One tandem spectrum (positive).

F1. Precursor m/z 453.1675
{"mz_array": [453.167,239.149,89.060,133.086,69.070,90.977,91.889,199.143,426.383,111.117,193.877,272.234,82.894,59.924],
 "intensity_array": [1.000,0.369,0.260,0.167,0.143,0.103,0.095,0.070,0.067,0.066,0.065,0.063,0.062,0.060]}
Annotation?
Ion formula probably C24H30KO6+. A better scan would help confirm this. Observed at 288 s.
Assigned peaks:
69.070: C5H9+
111.117: C8H15+
239.149: C10H23O6+
453.167: C24H30KO6+ precursor

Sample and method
Species: Homo sapiens
Mass spectrometer: Q Exactive
Preparation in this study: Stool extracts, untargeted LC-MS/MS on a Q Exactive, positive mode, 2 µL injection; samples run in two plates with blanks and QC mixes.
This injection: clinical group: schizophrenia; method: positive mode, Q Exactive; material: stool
Study: Schizophrenia and aging study
Repository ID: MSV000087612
